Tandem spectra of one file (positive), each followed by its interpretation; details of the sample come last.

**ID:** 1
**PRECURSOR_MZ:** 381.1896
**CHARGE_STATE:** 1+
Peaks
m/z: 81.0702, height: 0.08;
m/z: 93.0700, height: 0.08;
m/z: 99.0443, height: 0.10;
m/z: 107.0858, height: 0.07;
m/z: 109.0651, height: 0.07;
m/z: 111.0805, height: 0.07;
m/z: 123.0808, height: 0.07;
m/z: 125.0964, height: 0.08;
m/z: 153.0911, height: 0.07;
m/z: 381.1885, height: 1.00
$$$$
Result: Ion formula probably C18H30NaO7+. Another ion of the same compound would help confirm this. tR 205 s.
Peak formulas, by exact mass: 381.1885 precursor | 153.0911 C9H13O2+ | 111.0805 C7H11O+ | 109.0651 C7H9O+ | 107.0858 C8H11+ | 99.0443 C5H7O2+ | 93.0700 C7H9+ | 81.0702 C6H9+

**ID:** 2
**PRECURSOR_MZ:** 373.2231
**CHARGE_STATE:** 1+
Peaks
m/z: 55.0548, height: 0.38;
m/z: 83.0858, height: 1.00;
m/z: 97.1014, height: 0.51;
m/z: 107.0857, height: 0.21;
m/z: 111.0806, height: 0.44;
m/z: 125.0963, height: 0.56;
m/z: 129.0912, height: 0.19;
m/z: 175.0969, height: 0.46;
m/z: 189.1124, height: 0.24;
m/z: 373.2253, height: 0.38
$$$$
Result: Ion formula probably C19H33O7+. tR 211 s.
Peak formulas, by exact mass: 373.2253 precursor | 189.1124 C9H17O4+ | 175.0969 C8H15O4+ | 129.0912 C7H13O2+ | 111.0806 C7H11O+ | 107.0857 C8H11+ | 97.1014 C7H13+ | 83.0858 C6H11+ | 55.0548 C4H7+

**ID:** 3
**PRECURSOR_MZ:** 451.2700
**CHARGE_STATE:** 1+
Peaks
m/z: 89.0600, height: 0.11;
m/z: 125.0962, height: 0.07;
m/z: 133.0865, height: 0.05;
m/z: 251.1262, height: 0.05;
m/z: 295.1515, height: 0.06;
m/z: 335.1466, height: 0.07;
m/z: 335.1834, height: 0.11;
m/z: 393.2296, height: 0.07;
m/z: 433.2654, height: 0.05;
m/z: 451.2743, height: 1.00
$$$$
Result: Fragments with one fitting formula: 133.0865 C6H13O3+, 89.0600 C4H9O2+. Possible markers: 133.0865 (polyethylene glycol unit), 89.0600 (polyethylene glycol unit). tR 203 s.

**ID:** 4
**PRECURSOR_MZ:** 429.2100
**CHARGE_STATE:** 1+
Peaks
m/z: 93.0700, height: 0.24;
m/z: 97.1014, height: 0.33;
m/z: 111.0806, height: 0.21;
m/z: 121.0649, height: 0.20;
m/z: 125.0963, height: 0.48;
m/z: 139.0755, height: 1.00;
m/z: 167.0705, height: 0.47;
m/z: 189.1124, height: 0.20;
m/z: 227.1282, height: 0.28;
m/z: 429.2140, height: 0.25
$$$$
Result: Ion formula probably C21H33O9+. This scan alone may not settle the call. tR 207 s.
Peak formulas, by exact mass: 429.2140 precursor | 227.1282 C12H19O4+ | 189.1124 C9H17O4+ | 167.0705 C9H11O3+ | 139.0755 C8H11O2+ | 121.0649 C8H9O+ | 111.0806 C7H11O+ | 97.1014 C7H13+ | 93.0700 C7H9+

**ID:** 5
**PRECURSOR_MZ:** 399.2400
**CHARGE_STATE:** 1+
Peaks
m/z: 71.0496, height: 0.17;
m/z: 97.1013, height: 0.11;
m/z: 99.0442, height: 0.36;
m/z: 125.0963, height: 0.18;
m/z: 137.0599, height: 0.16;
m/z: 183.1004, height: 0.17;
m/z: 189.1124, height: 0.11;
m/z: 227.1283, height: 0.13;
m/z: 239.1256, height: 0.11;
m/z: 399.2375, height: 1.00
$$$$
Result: Ion C21H35O7+, likely [M+H]+ of C21H34O7; structure open. tR 213 s.
Peak formulas, by exact mass: 399.2375 precursor | 227.1283 C12H19O4+ | 189.1124 C9H17O4+ | 137.0599 C8H9O2+ | 99.0442 C5H7O2+ | 97.1013 C7H13+ | 71.0496 C4H7O+

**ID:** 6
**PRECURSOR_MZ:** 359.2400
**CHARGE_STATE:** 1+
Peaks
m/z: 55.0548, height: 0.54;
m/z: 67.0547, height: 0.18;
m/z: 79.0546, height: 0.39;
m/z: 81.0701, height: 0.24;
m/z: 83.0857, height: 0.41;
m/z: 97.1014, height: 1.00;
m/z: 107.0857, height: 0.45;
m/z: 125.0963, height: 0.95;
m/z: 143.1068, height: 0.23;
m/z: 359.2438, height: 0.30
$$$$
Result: Fragments with one fitting formula: 107.0857 C8H11+, 97.1014 C7H13+, 83.0857 C6H11+, 81.0701 C6H9+, 79.0546 C6H7+, 67.0547 C5H7+, 55.0548 C4H7+. tR 216 s.

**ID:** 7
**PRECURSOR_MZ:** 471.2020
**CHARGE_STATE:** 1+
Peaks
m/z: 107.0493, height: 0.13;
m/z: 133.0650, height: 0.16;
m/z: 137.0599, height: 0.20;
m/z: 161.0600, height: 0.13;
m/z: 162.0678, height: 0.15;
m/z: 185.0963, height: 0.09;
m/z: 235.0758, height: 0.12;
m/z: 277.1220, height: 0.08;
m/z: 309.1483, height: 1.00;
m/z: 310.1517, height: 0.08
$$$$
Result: Ion formula probably C26H31O8+. tR 215 s.
Peak formulas, by exact mass: 309.1483 C20H21O3+ | 277.1220 C19H17O2+ | 235.0758 C16H11O2+ | 185.0963 C13H13O+ | 162.0678 C10H10O2+• | 161.0600 C10H9O2+ | 137.0599 C8H9O2+ | 133.0650 C9H9O+ | 107.0493 C7H7O+

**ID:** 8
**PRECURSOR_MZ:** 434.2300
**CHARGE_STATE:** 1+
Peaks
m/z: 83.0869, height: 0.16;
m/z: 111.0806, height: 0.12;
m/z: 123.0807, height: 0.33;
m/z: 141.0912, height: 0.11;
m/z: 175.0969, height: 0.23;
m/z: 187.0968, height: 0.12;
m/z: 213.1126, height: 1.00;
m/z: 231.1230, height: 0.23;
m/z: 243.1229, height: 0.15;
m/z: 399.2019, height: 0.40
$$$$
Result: Fragments with one fitting formula: 111.0806 C7H11O+. tR 209 s.

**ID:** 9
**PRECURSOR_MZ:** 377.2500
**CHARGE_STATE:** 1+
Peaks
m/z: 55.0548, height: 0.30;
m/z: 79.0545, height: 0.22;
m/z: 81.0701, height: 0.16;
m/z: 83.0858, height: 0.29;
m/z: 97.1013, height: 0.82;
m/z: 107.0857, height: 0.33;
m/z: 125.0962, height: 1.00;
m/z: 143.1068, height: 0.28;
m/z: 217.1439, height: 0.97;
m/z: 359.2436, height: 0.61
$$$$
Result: Fragments with one fitting formula: 107.0857 C8H11+, 97.1013 C7H13+, 83.0858 C6H11+, 81.0701 C6H9+, 79.0545 C6H7+, 55.0548 C4H7+. tR 214 s.

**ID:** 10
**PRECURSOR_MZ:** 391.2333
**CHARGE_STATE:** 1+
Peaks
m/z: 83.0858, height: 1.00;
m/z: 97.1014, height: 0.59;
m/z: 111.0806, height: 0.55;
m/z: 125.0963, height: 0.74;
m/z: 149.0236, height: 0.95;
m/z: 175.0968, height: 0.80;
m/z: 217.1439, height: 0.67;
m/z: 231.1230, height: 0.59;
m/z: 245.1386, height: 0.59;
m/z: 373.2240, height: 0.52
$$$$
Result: Ion formula probably C19H35O8+. tR 211 s.
Peak formulas, by exact mass: 373.2240 C19H33O7+ | 245.1386 C12H21O5+ | 231.1230 C11H19O5+ | 217.1439 C11H21O4+ | 175.0968 C8H15O4+ | 149.0236 C8H5O3+ | 111.0806 C7H11O+ | 97.1014 C7H13+ | 83.0858 C6H11+

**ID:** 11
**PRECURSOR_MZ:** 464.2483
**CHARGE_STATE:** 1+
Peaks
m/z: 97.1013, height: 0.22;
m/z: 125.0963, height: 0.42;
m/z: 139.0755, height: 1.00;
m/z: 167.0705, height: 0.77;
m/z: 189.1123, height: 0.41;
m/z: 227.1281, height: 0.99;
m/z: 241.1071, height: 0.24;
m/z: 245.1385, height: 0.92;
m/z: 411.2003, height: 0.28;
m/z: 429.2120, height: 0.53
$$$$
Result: Ion formula probably C21H38NO10+. tR 206 s.
Peak formulas, by exact mass: 429.2120 C21H33O9+ | 411.2003 C21H31O8+ | 245.1385 C12H21O5+ | 241.1071 C12H17O5+ | 227.1281 C12H19O4+ | 189.1123 C9H17O4+ | 167.0705 C9H11O3+ | 139.0755 C8H11O2+ | 97.1013 C7H13+

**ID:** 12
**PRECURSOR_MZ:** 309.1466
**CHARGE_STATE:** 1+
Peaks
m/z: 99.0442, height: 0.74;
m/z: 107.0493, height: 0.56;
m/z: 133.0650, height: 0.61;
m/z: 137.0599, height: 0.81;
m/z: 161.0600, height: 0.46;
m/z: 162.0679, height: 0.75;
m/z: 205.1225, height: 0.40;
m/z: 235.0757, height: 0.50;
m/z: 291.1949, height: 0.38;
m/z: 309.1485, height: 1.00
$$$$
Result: Ion formula probably C20H21O3+. This scan alone may not settle the call. tR 215 s.
Peak formulas, by exact mass: 309.1485 precursor | 235.0757 C16H11O2+ | 205.1225 C13H17O2+ | 162.0679 C10H10O2+• | 161.0600 C10H9O2+ | 137.0599 C8H9O2+ | 133.0650 C9H9O+ | 107.0493 C7H7O+ | 99.0442 C5H7O2+

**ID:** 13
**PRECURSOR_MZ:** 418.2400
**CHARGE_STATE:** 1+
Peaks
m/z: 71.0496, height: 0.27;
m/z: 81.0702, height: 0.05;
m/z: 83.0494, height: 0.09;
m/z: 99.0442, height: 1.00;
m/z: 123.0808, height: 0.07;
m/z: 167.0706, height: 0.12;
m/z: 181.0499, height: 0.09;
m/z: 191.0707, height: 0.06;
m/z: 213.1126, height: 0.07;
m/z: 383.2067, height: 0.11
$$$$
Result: Fragments with one fitting formula: 99.0442 C5H7O2+, 83.0494 C5H7O+, 71.0496 C4H7O+. Candidate ion formulas, none certain: C18H37NNaO8+ 0.11. tR 208 s.

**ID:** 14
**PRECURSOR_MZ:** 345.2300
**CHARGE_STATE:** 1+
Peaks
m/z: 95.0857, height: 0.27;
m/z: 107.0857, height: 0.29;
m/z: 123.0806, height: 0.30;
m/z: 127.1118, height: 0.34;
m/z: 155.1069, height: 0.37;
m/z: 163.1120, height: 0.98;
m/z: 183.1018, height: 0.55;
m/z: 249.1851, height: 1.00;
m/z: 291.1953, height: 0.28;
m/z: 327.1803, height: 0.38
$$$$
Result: Fragments with one fitting formula: 155.1069 C9H15O2+, 107.0857 C8H11+, 95.0857 C7H11+. tR 209 s.

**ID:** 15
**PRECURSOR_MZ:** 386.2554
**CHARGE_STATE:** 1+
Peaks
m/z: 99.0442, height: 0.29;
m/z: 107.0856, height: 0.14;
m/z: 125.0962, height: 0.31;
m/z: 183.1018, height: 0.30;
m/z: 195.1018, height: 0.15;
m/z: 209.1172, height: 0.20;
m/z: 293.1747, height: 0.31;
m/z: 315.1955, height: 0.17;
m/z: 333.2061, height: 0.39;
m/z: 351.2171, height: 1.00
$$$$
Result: Ion formula probably C20H36NO6+. tR 216 s.
Peak formulas, by exact mass: 351.2171 C20H31O5+ | 333.2061 C20H29O4+ | 315.1955 C20H27O3+ | 293.1747 C17H25O4+ | 209.1172 C12H17O3+ | 195.1018 C11H15O3+ | 183.1018 C10H15O3+ | 107.0856 C8H11+ | 99.0442 C5H7O2+

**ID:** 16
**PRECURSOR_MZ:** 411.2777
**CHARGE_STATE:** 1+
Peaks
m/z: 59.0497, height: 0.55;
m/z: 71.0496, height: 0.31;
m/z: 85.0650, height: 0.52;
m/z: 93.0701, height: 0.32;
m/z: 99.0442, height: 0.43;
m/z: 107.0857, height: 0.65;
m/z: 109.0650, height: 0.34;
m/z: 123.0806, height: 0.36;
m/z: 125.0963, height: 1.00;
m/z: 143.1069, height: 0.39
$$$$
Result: Fragments with one fitting formula: 143.1069 C8H15O2+, 109.0650 C7H9O+, 107.0857 C8H11+, 99.0442 C5H7O2+, 93.0701 C7H9+, 85.0650 C5H9O+, 71.0496 C4H7O+, 59.0497 C3H7O+. tR 217 s.

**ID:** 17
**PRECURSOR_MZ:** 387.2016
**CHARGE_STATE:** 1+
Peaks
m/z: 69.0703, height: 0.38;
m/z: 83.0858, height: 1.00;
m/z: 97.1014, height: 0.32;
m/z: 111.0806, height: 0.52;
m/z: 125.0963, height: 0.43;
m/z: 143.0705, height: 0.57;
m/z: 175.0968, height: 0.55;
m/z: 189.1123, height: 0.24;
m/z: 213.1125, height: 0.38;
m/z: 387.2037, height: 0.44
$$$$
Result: Ion C19H31O8+, likely [M+H]+ of C19H30O8; structure open. tR 210 s.
Peak formulas, by exact mass: 387.2037 precursor | 213.1125 C11H17O4+ | 189.1123 C9H17O4+ | 175.0968 C8H15O4+ | 143.0705 C7H11O3+ | 111.0806 C7H11O+ | 97.1014 C7H13+ | 83.0858 C6H11+ | 69.0703 C5H9+

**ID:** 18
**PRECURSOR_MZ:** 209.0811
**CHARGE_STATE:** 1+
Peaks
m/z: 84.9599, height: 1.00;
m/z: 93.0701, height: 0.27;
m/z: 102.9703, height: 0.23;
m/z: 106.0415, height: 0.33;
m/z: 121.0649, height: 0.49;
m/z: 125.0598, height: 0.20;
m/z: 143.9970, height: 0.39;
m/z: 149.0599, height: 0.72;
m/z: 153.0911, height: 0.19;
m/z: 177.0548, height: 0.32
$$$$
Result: The ion is C11H13O4+. tR 207 s.
Peak formulas, by exact mass: 177.0548 C10H9O3+ | 153.0911 C9H13O2+ | 149.0599 C9H9O2+ | 125.0598 C7H9O2+ | 121.0649 C8H9O+ | 106.0415 C7H6O+• | 93.0701 C7H9+

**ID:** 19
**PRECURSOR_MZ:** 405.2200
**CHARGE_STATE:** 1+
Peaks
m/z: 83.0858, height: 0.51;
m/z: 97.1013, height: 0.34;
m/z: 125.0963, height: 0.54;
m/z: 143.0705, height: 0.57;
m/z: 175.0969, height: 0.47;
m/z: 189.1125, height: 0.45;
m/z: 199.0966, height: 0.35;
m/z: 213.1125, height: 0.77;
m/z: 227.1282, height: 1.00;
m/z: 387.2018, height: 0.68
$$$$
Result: Fragments with one fitting formula: 143.0705 C7H11O3+, 97.1013 C7H13+, 83.0858 C6H11+. tR 212 s.

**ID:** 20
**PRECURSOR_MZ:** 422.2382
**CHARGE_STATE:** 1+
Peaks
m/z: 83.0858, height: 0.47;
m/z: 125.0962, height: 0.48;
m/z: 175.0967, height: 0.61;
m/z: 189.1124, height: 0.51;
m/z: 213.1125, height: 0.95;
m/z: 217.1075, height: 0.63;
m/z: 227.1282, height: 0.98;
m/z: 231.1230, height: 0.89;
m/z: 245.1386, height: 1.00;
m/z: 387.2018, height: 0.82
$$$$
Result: Ion formula probably C19H36NO9+. tR 210 s.
Peak formulas, by exact mass: 387.2018 C19H31O8+ | 245.1386 C12H21O5+ | 231.1230 C11H19O5+ | 227.1282 C12H19O4+ | 217.1075 C10H17O5+ | 213.1125 C11H17O4+ | 189.1124 C9H17O4+ | 175.0967 C8H15O4+ | 83.0858 C6H11+

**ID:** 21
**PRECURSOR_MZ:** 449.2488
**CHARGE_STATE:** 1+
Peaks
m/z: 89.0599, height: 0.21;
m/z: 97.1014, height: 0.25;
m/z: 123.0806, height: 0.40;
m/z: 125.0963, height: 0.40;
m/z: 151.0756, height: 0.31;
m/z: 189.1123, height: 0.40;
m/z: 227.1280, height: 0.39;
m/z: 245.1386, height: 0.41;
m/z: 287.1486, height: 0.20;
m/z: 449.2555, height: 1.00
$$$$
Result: Fragments with one fitting formula: 97.1014 C7H13+, 89.0599 C4H9O2+. Possible markers: 89.0599 (polyethylene glycol unit). Candidate ion formulas, none certain: C20H37N2O9+ 0.31. tR 204 s.

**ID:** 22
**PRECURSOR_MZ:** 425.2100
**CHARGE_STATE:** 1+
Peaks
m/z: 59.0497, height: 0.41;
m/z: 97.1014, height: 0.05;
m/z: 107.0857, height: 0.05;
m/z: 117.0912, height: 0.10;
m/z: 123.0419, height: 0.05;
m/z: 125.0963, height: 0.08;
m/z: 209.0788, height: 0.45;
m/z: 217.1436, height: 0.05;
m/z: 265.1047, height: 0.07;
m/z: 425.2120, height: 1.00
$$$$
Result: Fragments with one fitting formula: 117.0912 C6H13O2+, 107.0857 C8H11+, 97.1014 C7H13+, 59.0497 C3H7O+. tR 211 s.

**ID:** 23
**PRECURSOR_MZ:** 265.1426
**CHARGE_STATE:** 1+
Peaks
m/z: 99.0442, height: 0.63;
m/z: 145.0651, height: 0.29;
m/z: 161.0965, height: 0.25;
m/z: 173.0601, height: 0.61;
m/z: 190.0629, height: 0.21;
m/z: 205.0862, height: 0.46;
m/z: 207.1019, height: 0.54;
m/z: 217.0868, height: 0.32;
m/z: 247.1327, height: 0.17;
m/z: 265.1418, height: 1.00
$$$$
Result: Ion formula probably C13H22NaO4+. This scan alone may not settle the call. tR 204 s.
Peak formulas, by exact mass: 265.1418 precursor | 161.0965 C11H13O+ | 145.0651 C10H9O+ | 99.0442 C5H7O2+

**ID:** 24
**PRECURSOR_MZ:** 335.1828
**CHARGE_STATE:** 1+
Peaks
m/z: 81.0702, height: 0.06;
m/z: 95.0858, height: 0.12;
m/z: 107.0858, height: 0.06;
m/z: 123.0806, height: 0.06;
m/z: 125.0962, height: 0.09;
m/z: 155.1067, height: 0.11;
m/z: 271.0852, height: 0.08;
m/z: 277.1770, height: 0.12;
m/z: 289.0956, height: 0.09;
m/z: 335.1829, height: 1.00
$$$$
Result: Ion formula probably C17H28NaO5+. tR 213 s.
Peak formulas, by exact mass: 335.1829 precursor | 277.1770 C15H26NaO3+ | 155.1067 C9H15O2+ | 107.0858 C8H11+ | 95.0858 C7H11+ | 81.0702 C6H9+

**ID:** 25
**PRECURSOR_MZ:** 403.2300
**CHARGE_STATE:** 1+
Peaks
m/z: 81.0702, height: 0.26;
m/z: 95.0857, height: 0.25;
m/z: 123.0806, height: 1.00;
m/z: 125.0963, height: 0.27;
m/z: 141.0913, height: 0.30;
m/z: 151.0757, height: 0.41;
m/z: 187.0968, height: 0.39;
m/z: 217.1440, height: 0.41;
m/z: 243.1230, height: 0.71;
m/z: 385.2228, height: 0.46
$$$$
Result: Fragments with one fitting formula: 141.0913 C8H13O2+, 95.0857 C7H11+, 81.0702 C6H9+. tR 213 s.

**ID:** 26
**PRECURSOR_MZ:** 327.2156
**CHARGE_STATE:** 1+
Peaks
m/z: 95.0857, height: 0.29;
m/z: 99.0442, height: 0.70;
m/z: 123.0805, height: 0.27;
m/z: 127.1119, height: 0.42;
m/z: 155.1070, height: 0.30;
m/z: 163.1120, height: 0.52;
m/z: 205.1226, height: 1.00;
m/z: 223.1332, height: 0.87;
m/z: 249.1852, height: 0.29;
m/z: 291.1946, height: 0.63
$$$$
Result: The ion is C18H31O5+. tR 216 s.
Peak formulas, by exact mass: 291.1946 C18H27O3+ | 249.1852 C16H25O2+ | 223.1332 C13H19O3+ | 163.1120 C11H15O+ | 155.1070 C9H15O2+ | 127.1119 C8H15O+ | 99.0442 C5H7O2+ | 95.0857 C7H11+

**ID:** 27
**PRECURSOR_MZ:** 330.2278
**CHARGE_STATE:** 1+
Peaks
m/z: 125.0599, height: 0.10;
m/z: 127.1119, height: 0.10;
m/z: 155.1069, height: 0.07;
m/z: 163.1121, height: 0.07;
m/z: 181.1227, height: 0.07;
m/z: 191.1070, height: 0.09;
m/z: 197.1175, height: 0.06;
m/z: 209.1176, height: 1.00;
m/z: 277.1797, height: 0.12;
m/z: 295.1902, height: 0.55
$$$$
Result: Ion C17H32NO5+, likely [M+NH4]+ of C17H28O5; structure open. Some main peaks are unassigned, so the spectrum may be mixed. tR 203 s.

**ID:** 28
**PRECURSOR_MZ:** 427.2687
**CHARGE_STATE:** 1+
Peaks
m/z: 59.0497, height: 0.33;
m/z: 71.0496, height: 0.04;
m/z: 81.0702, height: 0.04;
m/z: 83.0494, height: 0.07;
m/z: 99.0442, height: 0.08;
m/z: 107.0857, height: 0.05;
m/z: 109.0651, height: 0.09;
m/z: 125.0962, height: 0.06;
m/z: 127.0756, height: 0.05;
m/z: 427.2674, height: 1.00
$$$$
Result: Candidate ion formulas, none certain: C23H39O7+ 0.81. Under C23H39O7+: assigned ions: 127.0756 C7H11O2+, 109.0651 C7H9O+, 107.0857 C8H11+, 99.0442 C5H7O2+, 83.0494 C5H7O+, 81.0702 C6H9+, 71.0496 C4H7O+, 59.0497 C3H7O+. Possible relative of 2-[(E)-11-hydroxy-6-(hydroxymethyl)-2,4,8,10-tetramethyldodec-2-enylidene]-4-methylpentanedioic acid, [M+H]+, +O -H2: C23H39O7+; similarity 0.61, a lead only. tR 215 s.

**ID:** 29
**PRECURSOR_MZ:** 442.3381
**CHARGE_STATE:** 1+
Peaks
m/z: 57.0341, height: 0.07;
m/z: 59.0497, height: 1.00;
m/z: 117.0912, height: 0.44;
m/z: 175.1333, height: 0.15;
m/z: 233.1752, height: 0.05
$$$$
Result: Likely PPG (7), CC(O)COC(C)COC(C)COC(C)COC(C)COC(C)COC(C)CO (C21H44O8, [M+NH4]+). Likely class: Organooxygen compounds. tR 212 s.
Candidates for C21H44O8 [M+NH4]+, with the chance of each: PPG (7), CC(O)COC(C)COC(C)COC(C)COC(C)COC(C)COC(C)CO (85%) | CC(O)COCC(C)OCC(C)OCC(C)OCC(C)OCC(C)OCC(C)O (3%) | none of these (12%)
Peak formulas, by exact mass: 233.1752 C12H25O4+ | 175.1333 C9H19O3+ | 117.0912 C6H13O2+ | 59.0497 C3H7O+ | 57.0341 C3H5O+

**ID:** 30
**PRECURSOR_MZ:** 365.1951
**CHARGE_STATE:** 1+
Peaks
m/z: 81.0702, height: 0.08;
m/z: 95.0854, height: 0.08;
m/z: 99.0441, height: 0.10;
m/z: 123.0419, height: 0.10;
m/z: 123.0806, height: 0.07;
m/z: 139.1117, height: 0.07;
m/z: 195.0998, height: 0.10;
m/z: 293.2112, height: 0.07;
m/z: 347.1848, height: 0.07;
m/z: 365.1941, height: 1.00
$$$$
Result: Ion formula probably C20H29O6+. This scan alone may not settle the call. tR 207 s.
Peak formulas, by exact mass: 365.1941 precursor | 347.1848 C20H27O5+ | 293.2112 C18H29O3+ | 139.1117 C9H15O+ | 99.0441 C5H7O2+ | 95.0854 C7H11+ | 81.0702 C6H9+

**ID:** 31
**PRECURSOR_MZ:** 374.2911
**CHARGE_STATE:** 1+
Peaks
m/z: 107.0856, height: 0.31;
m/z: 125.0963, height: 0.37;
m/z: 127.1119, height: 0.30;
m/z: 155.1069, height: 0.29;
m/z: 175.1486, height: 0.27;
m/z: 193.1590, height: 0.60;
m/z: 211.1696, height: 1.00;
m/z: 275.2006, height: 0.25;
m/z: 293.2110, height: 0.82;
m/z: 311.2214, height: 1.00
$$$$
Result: Ion formula probably C20H40NO5+. This scan alone may not settle the call. tR 202 s.
Peak formulas, by exact mass: 311.2214 C18H31O4+ | 293.2110 C18H29O3+ | 275.2006 C18H27O2+ | 211.1696 C13H23O2+ | 193.1590 C13H21O+ | 175.1486 C13H19+ | 155.1069 C9H15O2+ | 127.1119 C8H15O+ | 107.0856 C8H11+

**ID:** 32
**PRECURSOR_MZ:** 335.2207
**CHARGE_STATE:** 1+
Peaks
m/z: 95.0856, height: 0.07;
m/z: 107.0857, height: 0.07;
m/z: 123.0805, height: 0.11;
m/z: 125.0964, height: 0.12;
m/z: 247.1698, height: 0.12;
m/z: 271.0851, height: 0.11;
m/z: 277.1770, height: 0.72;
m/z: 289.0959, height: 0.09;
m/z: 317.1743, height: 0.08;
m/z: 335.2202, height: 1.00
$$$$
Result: The ion is C20H31O4+. This scan alone may not settle the call. tR 209 s.

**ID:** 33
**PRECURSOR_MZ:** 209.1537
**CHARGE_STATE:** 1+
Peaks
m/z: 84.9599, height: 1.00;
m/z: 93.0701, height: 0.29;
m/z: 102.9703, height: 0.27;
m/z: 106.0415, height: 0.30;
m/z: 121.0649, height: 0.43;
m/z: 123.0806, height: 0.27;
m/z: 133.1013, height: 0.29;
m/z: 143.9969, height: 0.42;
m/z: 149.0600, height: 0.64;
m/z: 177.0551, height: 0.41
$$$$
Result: Ion C13H21O2+, likely [M+H]+ of C13H20O2; structure open. tR 209 s.
Peak formulas, by exact mass: 133.1013 C10H13+ | 121.0649 C8H9O+ | 106.0415 C7H6O+• | 93.0701 C7H9+

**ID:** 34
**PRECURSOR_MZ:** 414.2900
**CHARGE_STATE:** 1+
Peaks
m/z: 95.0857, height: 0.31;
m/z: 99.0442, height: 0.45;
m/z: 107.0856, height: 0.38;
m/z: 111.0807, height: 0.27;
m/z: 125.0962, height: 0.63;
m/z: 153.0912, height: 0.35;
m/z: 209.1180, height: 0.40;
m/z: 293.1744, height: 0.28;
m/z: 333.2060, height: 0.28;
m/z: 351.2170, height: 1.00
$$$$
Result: Fragments with one fitting formula: 111.0807 C7H11O+, 107.0856 C8H11+, 99.0442 C5H7O2+, 95.0857 C7H11+. tR 217 s.

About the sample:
Sample origin: Homo sapiens
MS platform: Q Exactive
Sample metadata: material: arm skin; method: C18 positive ESI, Q Exactive; extract: ethanol-water (9:1); clinical group: healthy
Study: Amerindians UrbanizationGradient
